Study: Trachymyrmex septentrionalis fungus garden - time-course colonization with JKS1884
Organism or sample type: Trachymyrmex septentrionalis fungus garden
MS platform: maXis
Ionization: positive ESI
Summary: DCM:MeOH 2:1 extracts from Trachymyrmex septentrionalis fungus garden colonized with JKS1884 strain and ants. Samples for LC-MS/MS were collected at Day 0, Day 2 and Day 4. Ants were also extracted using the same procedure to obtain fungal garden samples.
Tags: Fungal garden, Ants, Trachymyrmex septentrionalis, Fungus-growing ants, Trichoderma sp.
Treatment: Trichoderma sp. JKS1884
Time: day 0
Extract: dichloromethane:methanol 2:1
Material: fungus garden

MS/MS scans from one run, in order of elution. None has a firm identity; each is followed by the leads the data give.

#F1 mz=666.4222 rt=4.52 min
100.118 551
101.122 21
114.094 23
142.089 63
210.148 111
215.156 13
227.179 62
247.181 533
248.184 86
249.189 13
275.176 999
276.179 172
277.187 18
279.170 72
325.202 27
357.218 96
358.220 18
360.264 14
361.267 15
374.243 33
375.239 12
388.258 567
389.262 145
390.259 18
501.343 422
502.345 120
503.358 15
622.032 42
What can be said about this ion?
C37H56N5O6+; most likely C37H55N5O6 as [M+H]+. No structure assigned. Likely class: Carboxylic acids and derivatives.
Peak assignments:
- 210.148: C10H18N4O+•
- 227.179: C17H23+
- 247.181: C15H23N2O+
- 357.218: C21H29N2O3+
- 388.258: C17H34N5O5+
- 501.343: C28H45N4O4+ (loss of C9H11NO2)

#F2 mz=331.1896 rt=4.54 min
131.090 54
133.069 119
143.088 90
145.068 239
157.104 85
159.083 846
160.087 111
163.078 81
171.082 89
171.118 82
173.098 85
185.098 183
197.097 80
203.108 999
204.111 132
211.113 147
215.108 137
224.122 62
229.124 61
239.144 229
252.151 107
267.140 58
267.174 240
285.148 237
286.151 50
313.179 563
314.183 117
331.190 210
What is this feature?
Likely 15-Hydroxy-7-oxodehydroabietic acid, CC(C)(O)c1ccc2c(c1)C(=O)CC1C(C)(C(=O)O)CCCC21C or a close isomer (C20H26O4, [M+H]+).
Ranked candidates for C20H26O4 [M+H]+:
- 15-Hydroxy-7-oxodehydroabietic acid, CC(C)(O)c1ccc2c(c1)C(=O)CC1C(C)(C(=O)O)CCCC21C, p=0.47
- CC(CO)c1ccc2c(c1)C(=O)CC1C(C)(C(=O)O)CCCC21C (in silico), p=0.03
- other, p=0.50
Peak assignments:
- 171.082: C12H11O+ (loss of C8H16O3)
- 171.118: C13H15+ (loss of C7H12O4)
- 185.098: C13H13O+ (loss of C7H14O3)
- 197.097: C14H13O+ (loss of C6H14O3)
- 203.108: C13H15O2+ (loss of C7H12O2)
- 211.113: C15H15O+ (loss of C5H12O3)
- 215.108: C14H15O2+ (loss of C6H12O2)
- 229.124: C15H17O2+ (loss of C5H10O2)
- 239.144: C17H19O+ (loss of C3H8O3)
- 252.151: C18H20O+•
- 267.140: C18H19O2+ (loss of C2H8O2)
- 267.174: C19H23O+ (loss of CH2O2 + H2O)
- 285.148: C18H21O3+ (loss of C2H6O)
- 331.190: C20H27O4+ (precursor)

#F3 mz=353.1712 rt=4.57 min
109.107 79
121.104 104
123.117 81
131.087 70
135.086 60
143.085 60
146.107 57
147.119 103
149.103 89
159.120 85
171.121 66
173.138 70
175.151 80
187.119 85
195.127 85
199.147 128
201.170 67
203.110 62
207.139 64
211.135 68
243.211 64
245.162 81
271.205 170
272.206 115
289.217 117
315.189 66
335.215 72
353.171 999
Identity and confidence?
Small ions: 147.119 C11H15+, 131.087 C10H11+, 123.117 C9H15+.

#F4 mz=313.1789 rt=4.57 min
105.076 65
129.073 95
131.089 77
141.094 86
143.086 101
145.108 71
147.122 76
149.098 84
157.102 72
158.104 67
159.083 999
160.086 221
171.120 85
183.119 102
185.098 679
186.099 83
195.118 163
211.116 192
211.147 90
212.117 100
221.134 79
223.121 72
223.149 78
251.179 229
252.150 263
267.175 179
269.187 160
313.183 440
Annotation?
Tentative composition C20H25O3+. A better scan would help confirm this.

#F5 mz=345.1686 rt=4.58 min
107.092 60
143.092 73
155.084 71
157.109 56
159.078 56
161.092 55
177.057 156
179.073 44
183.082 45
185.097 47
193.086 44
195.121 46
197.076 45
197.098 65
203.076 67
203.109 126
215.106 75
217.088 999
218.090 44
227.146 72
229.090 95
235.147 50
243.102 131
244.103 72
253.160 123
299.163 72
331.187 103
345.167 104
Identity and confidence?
C20H25O5+; most likely C20H24O5 as [M+H]+. No structure assigned. A better scan would help confirm this.
Peak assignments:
- 183.082: C13H11O+ (loss of C7H14O4)
- 185.097: C13H13O+ (loss of C7H12O4)
- 197.098: C14H13O+ (loss of C6H12O4)
- 217.088: C13H13O3+ (loss of C7H12O2)
- 227.146: C16H19O+ (loss of C4H6O4)
- 243.102: C15H15O3+ (loss of C5H10O2)
- 253.160: C18H21O+ (loss of C2H4O4)

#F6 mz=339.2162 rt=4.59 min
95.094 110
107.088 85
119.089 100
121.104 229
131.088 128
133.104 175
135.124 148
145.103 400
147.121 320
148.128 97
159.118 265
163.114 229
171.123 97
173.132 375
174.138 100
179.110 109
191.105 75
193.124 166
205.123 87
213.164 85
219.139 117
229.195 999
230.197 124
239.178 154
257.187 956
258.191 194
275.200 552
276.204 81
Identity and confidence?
The ion is C19H31O5+. A better scan would help confirm this. Some main peaks are unassigned, so the spectrum may be mixed.

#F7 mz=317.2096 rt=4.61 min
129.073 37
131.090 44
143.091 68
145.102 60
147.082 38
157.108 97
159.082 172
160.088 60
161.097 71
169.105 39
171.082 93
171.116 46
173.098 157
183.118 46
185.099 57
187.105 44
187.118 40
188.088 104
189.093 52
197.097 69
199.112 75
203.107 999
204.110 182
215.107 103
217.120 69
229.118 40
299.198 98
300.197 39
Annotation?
C20H29O3+; most likely C20H28O3 as [M+H]+. No structure assigned.
Peak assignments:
- 145.102: C11H13+ (loss of C9H16O3)
- 159.082: C11H11O+ (loss of C9H18O2)
- 161.097: C11H13O+ (loss of C9H16O2)
- 171.082: C12H11O+ (loss of C8H18O2)
- 183.118: C14H15+ (loss of C6H14O3)
- 199.112: C14H15O+ (loss of C6H14O2)
- 203.107: C13H15O2+ (loss of C7H14O)
- 215.107: C14H15O2+ (loss of C6H14O)

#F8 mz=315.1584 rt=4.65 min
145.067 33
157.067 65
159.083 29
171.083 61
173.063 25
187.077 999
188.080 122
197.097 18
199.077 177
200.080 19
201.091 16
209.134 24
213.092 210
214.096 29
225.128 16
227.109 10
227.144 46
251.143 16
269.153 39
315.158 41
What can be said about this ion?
[M+H]+ of C19H22O4; best candidate, uncertain: CC(=O)c1ccc2c(c1)C(=O)CC1C(C)(C(=O)O)CCCC21C. Likely class: Prenol lipids.
Ranked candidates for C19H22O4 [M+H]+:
- CC(=O)c1ccc2c(c1)C(=O)CC1C(C)(C(=O)O)CCCC21C, p=0.60
- other, p=0.40
Peak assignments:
- 187.077: C12H11O2+ (loss of C7H12O2)
- 199.077: C13H11O2+ (loss of C6H12O2)
- 213.092: C14H13O2+ (loss of C5H10O2)
- 227.144: C16H19O+ (loss of C3H4O3)
- 315.158: C19H23O4+ (precursor)

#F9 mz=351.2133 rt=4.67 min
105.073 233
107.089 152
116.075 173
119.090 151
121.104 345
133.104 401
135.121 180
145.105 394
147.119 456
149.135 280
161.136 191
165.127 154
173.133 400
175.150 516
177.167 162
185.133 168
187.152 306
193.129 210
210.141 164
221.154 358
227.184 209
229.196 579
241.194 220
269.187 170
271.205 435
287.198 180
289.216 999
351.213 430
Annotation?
Losses from the precursor: CH2O2 + H2O to 287.198. Small ions: 173.133 C13H17+.

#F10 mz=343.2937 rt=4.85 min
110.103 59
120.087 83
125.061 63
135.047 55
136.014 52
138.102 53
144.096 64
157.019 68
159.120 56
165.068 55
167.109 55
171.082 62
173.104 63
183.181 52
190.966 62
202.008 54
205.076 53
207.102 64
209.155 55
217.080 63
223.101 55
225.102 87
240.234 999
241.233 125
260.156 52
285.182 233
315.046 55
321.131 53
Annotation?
Tentative composition C19H39N2O3+.
Peak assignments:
- 125.061: C7H9O2+
- 240.234: C15H30NO+ (loss of C4H9NO2)

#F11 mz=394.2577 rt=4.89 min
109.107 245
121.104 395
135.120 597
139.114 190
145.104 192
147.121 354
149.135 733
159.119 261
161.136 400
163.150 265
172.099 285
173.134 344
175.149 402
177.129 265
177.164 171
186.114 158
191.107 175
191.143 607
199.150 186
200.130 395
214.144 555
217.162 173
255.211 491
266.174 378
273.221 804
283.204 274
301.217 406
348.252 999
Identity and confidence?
Small ions: 173.134 C13H17+, 163.150 C12H19+.

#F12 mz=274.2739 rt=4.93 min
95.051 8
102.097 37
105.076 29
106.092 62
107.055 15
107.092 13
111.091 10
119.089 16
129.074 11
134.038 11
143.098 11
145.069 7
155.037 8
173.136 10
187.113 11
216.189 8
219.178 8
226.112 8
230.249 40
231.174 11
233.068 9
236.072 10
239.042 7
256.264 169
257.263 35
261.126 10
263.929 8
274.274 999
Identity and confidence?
C16H36NO2+; most likely C16H35NO2 as [M+H]+. No structure assigned.
Peak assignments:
- 230.249: C14H32NO+ (loss of C2H4O)
- 256.264: C16H34NO+ (loss of H2O)
- 274.274: C16H36NO2+ (precursor)

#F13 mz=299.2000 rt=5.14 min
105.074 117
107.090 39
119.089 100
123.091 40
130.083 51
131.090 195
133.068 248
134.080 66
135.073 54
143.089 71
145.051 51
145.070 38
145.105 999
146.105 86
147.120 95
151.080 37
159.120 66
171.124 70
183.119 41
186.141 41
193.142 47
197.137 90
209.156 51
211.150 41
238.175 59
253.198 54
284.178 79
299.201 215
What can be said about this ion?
The ion is C20H27O2+. A better scan would help confirm this. Some main peaks are unassigned, so the spectrum may be mixed.

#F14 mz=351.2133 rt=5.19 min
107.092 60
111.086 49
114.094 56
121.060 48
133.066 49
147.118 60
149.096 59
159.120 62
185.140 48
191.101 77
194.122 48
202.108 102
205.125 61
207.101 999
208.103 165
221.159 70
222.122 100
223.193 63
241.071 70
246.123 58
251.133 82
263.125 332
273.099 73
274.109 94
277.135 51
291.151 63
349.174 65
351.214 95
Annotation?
C18H32NaO5+; most likely C18H32O5 as [M+Na]+. No structure assigned. A better scan would help confirm this.
Peak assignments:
- 133.066: C9H9O+
- 147.118: C11H15+
- 149.096: C10H13O+
- 207.101: C10H16NaO3+ (loss of C8H16O2)
- 263.125: C13H20NaO4+ (loss of C5H12O)
- 351.214: C18H32NaO5+ (precursor)

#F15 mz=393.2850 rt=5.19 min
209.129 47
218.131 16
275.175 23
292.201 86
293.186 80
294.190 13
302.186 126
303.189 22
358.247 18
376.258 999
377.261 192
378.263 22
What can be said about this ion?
Tentative composition C21H37N4O3+. Another ion of the same compound would help confirm this.
